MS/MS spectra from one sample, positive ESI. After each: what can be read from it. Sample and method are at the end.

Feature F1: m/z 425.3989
- 50-100%: 57.070 [C4H9+]; 69.070 [C5H9+]; 71.086 [C5H11+]; 81.070 [C6H9+]; 83.086 [C6H11+]; 95.086 [C7H11+]; 97.101 [C7H13+]; 109.101 [C8H13+]
- 20-50%: 55.055 [C4H7+]; 67.054 [C5H7+]; 85.101 [C6H13+]; 111.117 [C8H15+]; 123.117 [C9H15+]; 155.070
- 5-20%: 71.049 [C4H7O+]; 121.101; 135.117 [C10H15+]; 137.132 [C10H17+]
Interpretation: C27H53O3+; most likely C27H52O3 as [M+H]+. No structure assigned. Retention 10.2 min.

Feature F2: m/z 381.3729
- 50-100%: 57.070 [C4H9+]; 69.070 [C5H9+]; 71.086 [C5H11+]; 81.070 [C6H9+]; 83.086 [C6H11+]; 95.086 [C7H11+]; 97.101 [C7H13+]
- 20-50%: 55.055 [C4H7+]; 67.054 [C5H7+]; 85.101 [C6H13+]; 93.070 [C7H9+]; 107.085 [C8H11+]; 109.101 [C8H13+]; 111.117 [C8H15+]; 121.101; 135.117 [C10H15+]; 331.335 [C24H43+]; 340.357
Interpretation: C25H49O2+; most likely C25H48O2 as [M+H]+. No structure assigned. Retention 10.2 min.

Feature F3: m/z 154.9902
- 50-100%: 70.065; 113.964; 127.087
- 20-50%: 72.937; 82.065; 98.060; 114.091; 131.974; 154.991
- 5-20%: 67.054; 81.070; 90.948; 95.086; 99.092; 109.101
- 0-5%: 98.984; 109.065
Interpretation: Probably not a sample metabolite as such: iron adduct ion, FeC4H7N2O+. Retention 10.2 min.

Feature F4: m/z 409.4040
- 50-100%: 57.070 [C4H9+]; 69.070 [C5H9+]; 81.070 [C6H9+]; 83.085 [C6H11+]; 95.086 [C7H11+]; 409.404 [precursor]
- 20-50%: 55.055 [C4H7+]; 67.054 [C5H7+]; 71.086 [C5H11+]; 85.065 [C5H9O+]; 97.101 [C7H13+]; 109.101 [C8H13+]; 111.117 [C8H15+]; 123.117 [C9H15+]
- 5-20%: 85.101 [C6H13+]; 93.070 [C7H9+]; 107.085 [C8H11+]; 121.101
Interpretation: C27H53O2+; most likely C27H52O2 as [M+H]+. No structure assigned. Retention 10.3 min.

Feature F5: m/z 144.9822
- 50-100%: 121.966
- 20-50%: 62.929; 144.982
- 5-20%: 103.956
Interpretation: Reads as inorganic or metal-containing ion. Retention 10.4 min.

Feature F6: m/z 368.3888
- 50-100%: 368.388 [precursor]
- 5-20%: 57.070 [C4H9+]; 60.081 [C3H10N+]; 130.159 [C8H20N+]; 312.326 [C20H42NO+]
- 0-5%: 67.954; 69.070 [C5H9+]; 71.086 [C5H11+]; 74.096 [C4H12N+]; 81.070 [C6H9+]; 83.086 [C6H11+]; 85.101 [C6H13+]; 88.076 [C4H10NO+]; 95.085 [C7H11+]; 97.101 [C7H13+]; 102.091 [C5H12NO+]; 256.264 [C16H34NO+]; 327.078
Interpretation: C24H50NO+; most likely C24H49NO as [M+H]+. No structure assigned. Retention 10.4 min.
Candidates for C24H49NO [M+H]+, with the chance of each: 10% N,N-dibutylhexadecanamide, CCCCCCCCCCCCCCCC(=O)N(CCCC)CCCC; 4% N-octylhexadecanamide, CCCCCCCCCCCCCCCC(=O)NCCCCCCCC; 3% CCCCCCCCCCCCCCCC(=O)N(CC(C)C)CC(C)C (in silico); 83% something else

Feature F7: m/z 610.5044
- 50-100%: 279.232 [C18H31O2+]
- 20-50%: 57.070 [C4H9+]; 67.054 [C5H7+]; 81.070 [C6H9+]; 95.086 [C7H11+]; 109.101 [C8H13+]; 135.117 [C10H15+]; 169.122 [C10H17O2+]
- 5-20%: 69.070 [C5H9+]; 83.086 [C6H11+]; 93.070 [C7H9+]; 107.085 [C8H11+]; 121.101; 123.117 [C9H15+]; 125.096 [C8H13O+]; 127.112 [C8H15O+]; 251.237 [C17H31O+]; 261.221 [C18H29O+]
Interpretation: Ion formula probably C36H68NO6+. Retention 10.4 min.

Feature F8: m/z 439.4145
- 50-100%: 57.070 [C4H9+]; 69.070 [C5H9+]; 81.070 [C6H9+]; 83.086 [C6H11+]; 95.086 [C7H11+]; 97.101 [C7H13+]; 109.101 [C8H13+]
- 20-50%: 55.055 [C4H7+]; 67.054 [C5H7+]; 71.086 [C5H11+]; 111.117 [C8H15+]; 123.117 [C9H15+]
- 5-20%: 85.101 [C6H13+]; 107.086 [C8H11+]; 121.101; 125.132 [C9H17+]; 137.133 [C10H17+]; 403.394 [C28H51O+]
Interpretation: C28H55O3+; most likely C28H54O3 as [M+H]+. No structure assigned. Retention 10.4 min.

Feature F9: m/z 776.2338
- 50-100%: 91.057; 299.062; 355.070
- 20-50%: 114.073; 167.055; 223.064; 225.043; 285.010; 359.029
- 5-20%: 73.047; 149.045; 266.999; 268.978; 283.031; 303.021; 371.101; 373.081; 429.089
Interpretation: Reads as siloxane background ion. Retention 10.5 min.

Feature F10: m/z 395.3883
- 50-100%: 57.070 [C4H9+]; 69.070 [C5H9+]; 71.086 [C5H11+]; 81.070 [C6H9+]; 83.086 [C6H11+]; 95.086 [C7H11+]; 97.101 [C7H13+]
- 20-50%: 55.055 [C4H7+]; 67.054 [C5H7+]; 85.101 [C6H13+]; 107.086 [C8H11+]; 109.101 [C8H13+]; 111.117 [C8H15+]; 121.101; 135.117 [C10H15+]; 149.133 [C11H17+]; 345.352 [C25H45+]; 363.362 [C25H47O+]
Interpretation: Likely the lipid FA 25:1 methyl ester (C26H50O2, [M+H]+). Retention 10.5 min.

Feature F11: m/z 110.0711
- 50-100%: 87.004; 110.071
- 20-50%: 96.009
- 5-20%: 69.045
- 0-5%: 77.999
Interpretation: C5H8N3+; most likely C5H7N3 as [M+H]+. No structure assigned. Some main peaks are unassigned, so the spectrum may be mixed. Retention 10.5 min.

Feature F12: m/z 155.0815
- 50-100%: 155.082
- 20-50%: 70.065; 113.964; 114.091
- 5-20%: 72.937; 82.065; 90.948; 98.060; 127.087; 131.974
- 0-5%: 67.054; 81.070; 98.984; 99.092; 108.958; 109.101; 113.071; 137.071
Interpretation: Composition C7H11N2O2+; not identified further. Retention 10.5 min.

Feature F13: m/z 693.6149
- 50-100%: 70.065 [C4H8N+]; 115.087 [C5H11N2O+]
- 20-50%: 379.332 [C23H43N2O2+]
- 5-20%: 116.071 [C5H10NO2+]; 361.322 [C23H41N2O+]; 380.316 [C23H42NO3+]; 397.342 [C23H45N2O3+]; 693.619 [precursor]
- 0-5%: 69.070 [C5H9+]
Interpretation: C42H81N2O5+; most likely C42H80N2O5 as [M+H]+. No structure assigned. Retention 10.6 min.
Candidates for C42H80N2O5 [M+H]+, with the chance of each: 24% CCCCCCCCCCCCCCCC(CC(=O)NC(CCCN)C(=O)O)OC(=O)CCCCCCCCCC1CC1CCCCCC; 3% CCCCCCCCCC=CCCCCCCCC(=O)OC(CCCCCCCCC)CCCCCCCC(=O)NC(CCCN)C(=O)O; 3% CCCCCCCCC=CCCCCCCCCC(=O)OC(CCCCCCCCCCCCCCC)CC(=O)NC(CCCN)C(=O)O (in silico); 70% something else

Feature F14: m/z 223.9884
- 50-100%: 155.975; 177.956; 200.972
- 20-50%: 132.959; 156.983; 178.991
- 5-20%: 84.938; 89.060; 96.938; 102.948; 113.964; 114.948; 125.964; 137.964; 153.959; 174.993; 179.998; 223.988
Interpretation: Reads as inorganic or metal-containing ion. Retention 10.6 min.

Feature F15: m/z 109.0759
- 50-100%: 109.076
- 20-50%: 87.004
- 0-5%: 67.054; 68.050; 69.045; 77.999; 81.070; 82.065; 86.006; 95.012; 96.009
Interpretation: C6H9N2+; most likely C6H8N2 as [M+H]+. No structure assigned. Retention 10.7 min.

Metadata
Source given for the study: community of bacterial strains
Mass spectrometer: Q Exactive Plus
Material: bacterial culture ethyl acetate extract
Extract: ethyl acetate
Medium: marine broth
Setting: sponge inner cup
Method: Q Exactive Plus, C18, positive mode
Data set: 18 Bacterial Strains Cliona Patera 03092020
